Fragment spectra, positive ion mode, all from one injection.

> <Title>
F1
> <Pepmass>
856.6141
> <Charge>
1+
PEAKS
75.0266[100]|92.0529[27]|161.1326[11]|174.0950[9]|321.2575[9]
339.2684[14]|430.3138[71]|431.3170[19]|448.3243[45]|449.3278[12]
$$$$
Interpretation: Fragments with one fitting formula: 161.1326 C12H17+. No confident formula. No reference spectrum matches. It comes off at 278 s.

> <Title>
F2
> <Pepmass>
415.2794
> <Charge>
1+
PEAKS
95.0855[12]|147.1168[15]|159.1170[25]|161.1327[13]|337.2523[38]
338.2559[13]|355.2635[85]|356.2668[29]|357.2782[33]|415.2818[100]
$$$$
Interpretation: Assigned ions: 159.1170 C12H15+, 147.1168 C11H15+. [M+Na]+ of C24H40O4; probably ChenoDeoxyCholic acid, CC(CCC(=O)O)C1CCC2C3C(O)CC4CC(O)CCC4(C)C3CCC12C or a near isomer. Likely class: Steroids and steroid derivatives. Confidence 0.71. It comes off at 279 s.

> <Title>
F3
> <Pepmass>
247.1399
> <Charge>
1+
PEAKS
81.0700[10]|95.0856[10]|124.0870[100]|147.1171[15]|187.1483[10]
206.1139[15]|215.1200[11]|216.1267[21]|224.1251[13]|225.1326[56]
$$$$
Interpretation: Best ion formula, uncertain: C9H19N4O4+. This spectrum alone may not be enough to confirm it. Confidence 0.54. It comes off at 279 s.

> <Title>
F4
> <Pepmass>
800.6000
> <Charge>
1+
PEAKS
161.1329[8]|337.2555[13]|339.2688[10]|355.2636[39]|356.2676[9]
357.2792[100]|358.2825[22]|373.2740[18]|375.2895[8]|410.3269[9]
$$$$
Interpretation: Fragments: 357.2792 C24H37O2+, 355.2636 C24H35O2+. [M+NH4]+ of C48H78O8; a weak lead is CC(CCC(=O)O)C1CCC2C3C(O)CC4CC(OC(=O)CCC(C)C5CCC6C7C(O)CC8CC(O)CCC8(C)C7CC(O)C56C)CCC4(C)C3CCC12C or something close to it. Likely class: Steroids and steroid derivatives. Confidence 0.51. It comes off at 280 s.
Candidates for C48H78O8 [M+NH4]+, with the chance of each: CC(CCC(=O)O)C1CCC2C3C(O)CC4CC(OC(=O)CCC(C)C5CCC6C7C(O)CC8CC(O)CCC8(C)C7CC(O)C56C)CCC4(C)C3CCC12C: 0.20 | CC(CCC(=O)OC1CCC2(C)C(C1)CC(O)C1C2CC(O)C2(C)C(C(C)CCC(=O)O)CCC12)C1CCC2C3C(O)CC4CC(O)CCC4(C)C3CCC12C: 0.11 | CC(CCC(=O)OC1CCC2(C)C(C1)CC(O)C1C2CC(O)C2(C)C(C(C)CCC(=O)O)CCC12)C1CCC2C3CCC4CC(O)CCC4(C)C3CC(O)C12C: 0.05 | something else: 0.64

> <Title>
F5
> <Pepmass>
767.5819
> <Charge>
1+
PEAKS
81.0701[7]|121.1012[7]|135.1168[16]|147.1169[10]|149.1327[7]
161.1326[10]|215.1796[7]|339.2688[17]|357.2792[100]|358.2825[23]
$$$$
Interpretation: Main product ions: 357.2792 C24H37O2+, 339.2688 C24H35O+, 161.1326 C12H17+, 135.1168 C10H15+. [M+H]+ of C48H78O7; a weak lead is CC(CCC(=O)OC1CCC2(C)C(CCC3C2CC(O)C2(C)C(C(C)CCC(=O)O)CCC32)C1)C1CCC2C3CCC4CC(O)CCC4(C)C3CC(O)C12C or something close to it. Likely class: Steroids and steroid derivatives. Confidence 0.51. It comes off at 282 s.

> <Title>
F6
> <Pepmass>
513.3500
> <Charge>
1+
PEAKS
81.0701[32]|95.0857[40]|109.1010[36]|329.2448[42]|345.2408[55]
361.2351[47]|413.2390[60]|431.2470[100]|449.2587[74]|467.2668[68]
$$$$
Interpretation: Fragments with one fitting formula: 109.1010 C8H13+, 95.0857 C7H11+, 81.0701 C6H9+. No confident formula. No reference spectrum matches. It comes off at 282 s.

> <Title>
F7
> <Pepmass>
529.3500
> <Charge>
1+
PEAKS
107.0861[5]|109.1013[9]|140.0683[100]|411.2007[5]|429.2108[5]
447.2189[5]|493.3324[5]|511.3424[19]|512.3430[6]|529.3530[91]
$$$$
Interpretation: Fragment formulas: 511.3424 C30H48NaO5+, 109.1013 C8H13+, 107.0861 C8H11+. C30H50NaO6+; most likely C30H50O6 as [M+Na]+. No structure assigned. It comes off at 283 s.

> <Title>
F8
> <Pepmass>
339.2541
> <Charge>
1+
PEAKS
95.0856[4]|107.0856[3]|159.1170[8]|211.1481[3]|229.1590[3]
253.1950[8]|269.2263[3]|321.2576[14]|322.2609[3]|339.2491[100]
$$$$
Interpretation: Fragments with one fitting formula: 107.0856 C8H11+, 95.0856 C7H11+. No confident formula. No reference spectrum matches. It comes off at 283 s.

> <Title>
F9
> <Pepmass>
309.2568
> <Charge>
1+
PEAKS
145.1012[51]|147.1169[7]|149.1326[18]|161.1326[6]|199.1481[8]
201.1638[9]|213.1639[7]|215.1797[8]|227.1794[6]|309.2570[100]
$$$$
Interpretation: Best ion formula, uncertain: C23H33+. Possibly formed in the source. Confidence 0.89. It comes off at 284 s.

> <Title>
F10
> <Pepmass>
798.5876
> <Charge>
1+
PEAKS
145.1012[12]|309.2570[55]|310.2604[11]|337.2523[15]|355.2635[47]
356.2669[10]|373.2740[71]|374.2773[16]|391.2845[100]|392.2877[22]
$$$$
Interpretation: [2M+NH4]+ of C24H38O4; probably 12-Ketolithocholic acid, CC(CCC(=O)O)C1CCC2C3CCC4CC(O)CCC4(C)C3CC(=O)C12C or a near isomer. Another ion of the same compound would help confirm this. Confidence 0.76. It comes off at 285 s.

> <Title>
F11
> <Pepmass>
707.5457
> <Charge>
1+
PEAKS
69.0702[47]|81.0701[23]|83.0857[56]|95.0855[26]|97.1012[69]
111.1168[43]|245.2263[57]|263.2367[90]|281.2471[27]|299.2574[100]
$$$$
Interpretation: Formula candidates: C42H75O8+ (93% of fragment height). If right, neutral C42H74O8, [M+H]+. Under C42H75O8+: assigned ions: 299.2574 C18H35O3+, 263.2367 C18H31O+, 245.2263 C18H29+, 97.1012 C7H13+. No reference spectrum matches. It comes off at 286 s.

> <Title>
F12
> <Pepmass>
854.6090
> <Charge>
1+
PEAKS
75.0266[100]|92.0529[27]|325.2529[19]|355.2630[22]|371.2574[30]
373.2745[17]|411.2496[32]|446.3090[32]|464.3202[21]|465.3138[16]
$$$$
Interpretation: No confident formula. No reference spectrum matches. It comes off at 287 s.

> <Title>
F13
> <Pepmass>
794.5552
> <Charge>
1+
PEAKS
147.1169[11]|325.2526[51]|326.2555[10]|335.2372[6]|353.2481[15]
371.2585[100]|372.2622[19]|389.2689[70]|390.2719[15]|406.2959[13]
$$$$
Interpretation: Tentatively 3,12-Diketocholanic acid, CC(CCC(=O)O)C1CCC2C3CCC4CC(=O)CCC4(C)C3CC(=O)C12C (C24H36O4, [2M+NH4]+). Likely class: Steroids and steroid derivatives. Another ion of the same compound would help confirm this. Confidence 0.54. It comes off at 289 s.

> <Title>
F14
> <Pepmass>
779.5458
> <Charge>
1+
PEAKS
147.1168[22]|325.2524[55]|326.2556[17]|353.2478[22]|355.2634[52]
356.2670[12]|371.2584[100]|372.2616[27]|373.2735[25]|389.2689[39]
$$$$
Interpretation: Fragments with one fitting formula: 147.1168 C11H15+. No confident formula. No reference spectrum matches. It comes off at 290 s.

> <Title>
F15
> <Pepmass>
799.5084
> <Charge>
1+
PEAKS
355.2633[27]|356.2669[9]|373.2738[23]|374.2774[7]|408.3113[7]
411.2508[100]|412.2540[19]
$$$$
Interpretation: Best ion formula, uncertain: C48H72NaO8+. Confidence 0.50. It comes off at 290 s.

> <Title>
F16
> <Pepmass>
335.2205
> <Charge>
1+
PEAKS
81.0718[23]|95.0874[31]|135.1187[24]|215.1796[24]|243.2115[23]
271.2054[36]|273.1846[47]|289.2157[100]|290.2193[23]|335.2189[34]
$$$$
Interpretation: Mass differences fit CH2O2 to 289.2157, CH2O2 + H2O to 271.2054. C20H31O4+; most likely C20H30O4 as [M+H]+. No structure assigned. This scan alone may not settle the call. Confidence 0.83. It comes off at 290 s.
Candidates for C20H30O4 [M+H]+, with the chance of each: CC1(C(=O)O)CCCC2(C)C3CCC4CC3(CCC12)CC4C(=O)O: 0.05 | C=CC1(C)CC(O)C2(CCC3C(C)(C(=O)O)CCCC3(C)C2=O)C1: 0.05 | something else: 0.90

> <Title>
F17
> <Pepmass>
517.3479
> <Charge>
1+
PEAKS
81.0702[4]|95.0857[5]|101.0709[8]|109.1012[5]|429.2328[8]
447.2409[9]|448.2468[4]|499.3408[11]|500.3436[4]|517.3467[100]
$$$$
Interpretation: Fragment formulas: 499.3408 C29H48NaO5+, 109.1012 C8H13+. Best ion formula, uncertain: C29H50NaO6+. Confidence 0.70. It comes off at 291 s.

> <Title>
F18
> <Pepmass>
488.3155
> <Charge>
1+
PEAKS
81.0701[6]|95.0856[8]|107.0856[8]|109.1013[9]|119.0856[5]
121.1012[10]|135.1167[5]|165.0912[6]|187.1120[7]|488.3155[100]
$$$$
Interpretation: Best ion formula, uncertain: C27H47NNaO3S+. Another ion of the same compound would help confirm this. Confidence 0.73. It comes off at 292 s.

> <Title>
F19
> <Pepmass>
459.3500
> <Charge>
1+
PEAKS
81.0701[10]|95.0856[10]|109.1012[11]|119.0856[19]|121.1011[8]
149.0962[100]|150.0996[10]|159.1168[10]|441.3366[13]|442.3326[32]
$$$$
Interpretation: Fragments: 441.3366 C29H45O3+, 159.1168 C12H15+, 149.0962 C10H13O+, 119.0856 C9H11+, 109.1012 C8H13+, 81.0701 C6H9+. Best ion formula, uncertain: C29H47O4+. Confidence 0.52. It comes off at 293 s.

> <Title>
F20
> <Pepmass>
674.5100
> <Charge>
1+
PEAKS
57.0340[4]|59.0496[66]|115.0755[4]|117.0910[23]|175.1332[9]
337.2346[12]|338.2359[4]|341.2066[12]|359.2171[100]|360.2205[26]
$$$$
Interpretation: Best ion formula, uncertain: C33H72NO12+. This scan alone may not settle the call. It comes off at 293 s.

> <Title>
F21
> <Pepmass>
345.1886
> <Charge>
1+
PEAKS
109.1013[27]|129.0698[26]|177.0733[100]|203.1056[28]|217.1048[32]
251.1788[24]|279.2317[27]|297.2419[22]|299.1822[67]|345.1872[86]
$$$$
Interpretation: Mass differences fit CH2O2 to 299.1822. Fragments: 299.1822 C20H27S+, 177.0733 C11H13S+. C21H29O2S+; most likely C21H28O2S as [M+H]+. No structure assigned. Confidence 0.73. It comes off at 294 s.

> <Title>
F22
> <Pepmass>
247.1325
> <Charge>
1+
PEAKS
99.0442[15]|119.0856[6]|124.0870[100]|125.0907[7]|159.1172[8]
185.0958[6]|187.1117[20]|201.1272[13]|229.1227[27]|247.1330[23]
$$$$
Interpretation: Mass differences fit H2O to 229.1227, CH2O2 to 201.1272, C2H4O2 to 187.1117. Composition C15H19O3+; not identified further. This scan alone may not settle the call. It comes off at 294 s.

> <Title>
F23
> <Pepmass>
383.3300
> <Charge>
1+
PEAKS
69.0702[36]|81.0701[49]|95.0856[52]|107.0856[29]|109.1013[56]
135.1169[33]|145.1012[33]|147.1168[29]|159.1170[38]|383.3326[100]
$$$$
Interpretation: Fragments with one fitting formula: 159.1170 C12H15+, 145.1012 C11H13+, 135.1169 C10H15+, 109.1013 C8H13+, 107.0856 C8H11+, 95.0856 C7H11+, 81.0701 C6H9+, 69.0702 C5H9+. No confident formula. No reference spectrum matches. It comes off at 294 s.

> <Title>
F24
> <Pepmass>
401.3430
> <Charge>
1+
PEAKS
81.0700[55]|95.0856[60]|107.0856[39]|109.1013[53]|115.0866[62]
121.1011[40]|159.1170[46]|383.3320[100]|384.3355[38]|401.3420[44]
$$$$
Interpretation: Mass differences fit H2O to 383.3320. Fragments with one fitting formula: 159.1170 C12H15+, 121.1011 C9H13+, 115.0866 C5H11N2O+, 109.1013 C8H13+, 107.0856 C8H11+, 95.0856 C7H11+, 81.0700 C6H9+. No confident formula. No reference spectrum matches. It comes off at 295 s.

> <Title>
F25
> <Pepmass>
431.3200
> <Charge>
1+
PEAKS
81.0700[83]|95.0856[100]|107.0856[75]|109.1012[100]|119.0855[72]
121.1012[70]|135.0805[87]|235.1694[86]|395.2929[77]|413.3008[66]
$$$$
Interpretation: Fragments with one fitting formula: 121.1012 C9H13+, 119.0855 C9H11+, 109.1012 C8H13+, 107.0856 C8H11+, 95.0856 C7H11+, 81.0700 C6H9+. No confident formula. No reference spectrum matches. It comes off at 295 s.

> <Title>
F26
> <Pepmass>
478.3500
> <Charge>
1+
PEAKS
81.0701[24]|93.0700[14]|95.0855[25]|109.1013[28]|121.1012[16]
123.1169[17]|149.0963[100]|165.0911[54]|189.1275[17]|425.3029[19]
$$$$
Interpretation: Fragments: 165.0911 C10H13O2+, 149.0963 C10H13O+, 109.1013 C8H13+. C28H48NO5+; most likely C28H44O5 as [M+NH4]+. No structure assigned. Confidence 0.73. It comes off at 295 s.

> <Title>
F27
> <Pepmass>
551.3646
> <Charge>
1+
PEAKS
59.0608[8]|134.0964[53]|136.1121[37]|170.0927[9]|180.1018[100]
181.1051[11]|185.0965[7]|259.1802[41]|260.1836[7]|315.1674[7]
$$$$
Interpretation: Fragments with one fitting formula: 136.1121 C9H14N+, 134.0964 C9H12N+, 59.0608 C2H7N2+. No confident formula. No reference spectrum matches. It comes off at 296 s.

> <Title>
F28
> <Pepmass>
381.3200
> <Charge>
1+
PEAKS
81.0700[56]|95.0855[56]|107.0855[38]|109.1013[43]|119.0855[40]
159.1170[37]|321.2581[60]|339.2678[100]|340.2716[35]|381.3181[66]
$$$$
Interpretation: Fragments with one fitting formula: 159.1170 C12H15+, 119.0855 C9H11+, 109.1013 C8H13+, 107.0855 C8H11+, 95.0855 C7H11+, 81.0700 C6H9+. No confident formula. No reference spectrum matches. It comes off at 296 s.

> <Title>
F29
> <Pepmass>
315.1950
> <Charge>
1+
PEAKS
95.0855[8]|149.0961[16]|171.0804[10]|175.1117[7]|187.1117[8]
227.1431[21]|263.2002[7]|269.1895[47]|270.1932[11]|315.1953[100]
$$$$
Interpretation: Mass differences fit CH2O2 to 269.1895. Fragments: 269.1895 C19H25O+, 227.1431 C16H19O+. [M+H]+ of C20H26O3; a weak lead is CC(C)c1ccc2c(c1)C(=O)CC1C(C)(C(=O)O)CCCC21C or something close to it. Confidence 0.67. It comes off at 296 s.
Candidates for C20H26O3 [M+H]+, with the chance of each: CC(C)c1ccc2c(c1)C(=O)CC1C(C)(C(=O)O)CCCC21C: 0.49 | CC(C)c1cc2c(cc1O)C1(C)CCCC3(C)C(=O)OC(C2)C31: 0.06 | CC(C)c1cc2c(cc1O)C13CCCC(C)(COC1=O)C3CC2: 0.04 | something else: 0.41

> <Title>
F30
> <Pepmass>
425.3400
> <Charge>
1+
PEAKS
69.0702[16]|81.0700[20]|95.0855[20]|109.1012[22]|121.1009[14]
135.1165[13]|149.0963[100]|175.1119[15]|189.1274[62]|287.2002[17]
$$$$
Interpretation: Fragment formulas: 189.1274 C13H17O+, 149.0963 C10H13O+. [M+H]+ of C29H44O2; a weak lead is alpha-Tocotrienol, CC(C)=CCCC(C)=CCCC(C)=CCCC1(C)CCc2c(C)c(O)c(C)c(C)c2O1 or something close to it. Likely class: Prenol lipids. Confidence 0.51. It comes off at 296 s.
Candidates for C29H44O2 [M+H]+, with the chance of each: alpha-Tocotrienol, CC(C)=CCCC(C)=CCCC(C)=CCCC1(C)CCc2c(C)c(O)c(C)c(C)c2O1: 0.31 | CC(=CCCC(C)=CCCC(C)=CCCC1(C)CCc2c(C)cc(C)c(C)c2O1)CO (in silico): 0.06 | CC(C)C1=C2C3CCC4C(C)(CCC5C(C)(C)CCCC54C)C3CCC2(C=O)CC1=O: 0.03 | something else: 0.60

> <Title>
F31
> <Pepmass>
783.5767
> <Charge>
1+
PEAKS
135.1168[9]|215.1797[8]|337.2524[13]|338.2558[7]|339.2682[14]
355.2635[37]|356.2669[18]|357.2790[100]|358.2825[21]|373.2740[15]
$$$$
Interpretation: Fragment formulas: 373.2740 C24H37O3+, 357.2790 C24H37O2+, 355.2635 C24H35O2+, 339.2682 C24H35O+. [M+H]+ of C48H78O8; a weak lead is CC(CCC(=O)O)C1CCC2C3C(O)CC4CC(OC(=O)CCC(C)C5CCC6C7C(O)CC8CC(O)CCC8(C)C7CC(O)C56C)CCC4(C)C3CCC12C or something close to it. Confidence 0.51. It comes off at 300 s.
Candidates for C48H78O8 [M+H]+, with the chance of each: CC(CCC(=O)O)C1CCC2C3C(O)CC4CC(OC(=O)CCC(C)C5CCC6C7C(O)CC8CC(O)CCC8(C)C7CC(O)C56C)CCC4(C)C3CCC12C: 0.38 | CC(CCC(=O)OC1CCC2(C)C(C1)CC(O)C1C2CC(O)C2(C)C(C(C)CCC(=O)O)CCC12)C1CCC2C3CCC4CC(O)CCC4(C)C3CC(O)C12C: 0.10 | CC(CCC(=O)OC1CCC2(C)C(C1)CC(O)C1C2CC(O)C2(C)C(C(C)CCC(=O)O)CCC12)C1CCC2C3C(O)CC4CC(O)CCC4(C)C3CCC12C: 0.07 | something else: 0.45

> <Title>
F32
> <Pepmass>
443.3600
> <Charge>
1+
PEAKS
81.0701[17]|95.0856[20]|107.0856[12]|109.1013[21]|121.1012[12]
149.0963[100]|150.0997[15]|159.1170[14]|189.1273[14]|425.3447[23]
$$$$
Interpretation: Fragments with one fitting formula: 159.1170 C12H15+, 121.1012 C9H13+, 109.1013 C8H13+, 107.0856 C8H11+, 95.0856 C7H11+, 81.0701 C6H9+. Formula candidates: C23H47N4O4+ (90% of fragment height). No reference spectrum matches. It comes off at 302 s.

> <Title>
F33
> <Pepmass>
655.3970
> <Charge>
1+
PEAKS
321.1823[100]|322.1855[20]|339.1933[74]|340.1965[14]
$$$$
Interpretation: Best ion formula, uncertain: C40H56NaO6+. Confidence 0.75. It comes off at 303 s.

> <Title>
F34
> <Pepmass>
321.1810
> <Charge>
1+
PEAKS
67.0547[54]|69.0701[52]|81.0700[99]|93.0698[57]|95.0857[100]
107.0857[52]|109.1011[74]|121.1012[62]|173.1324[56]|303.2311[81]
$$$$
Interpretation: Best ion formula, uncertain: C20H26NaO2+. Another ion of the same compound would help confirm this. Confidence 0.64. It comes off at 303 s.

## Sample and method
Organism or sample type: Rattus norvegicus
Mass spectrometer: Q Exactive
Preparation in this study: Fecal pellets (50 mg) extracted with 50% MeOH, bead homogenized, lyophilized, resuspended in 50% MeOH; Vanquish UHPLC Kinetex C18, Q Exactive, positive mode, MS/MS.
Material: feces
Title: ONR RatStudy
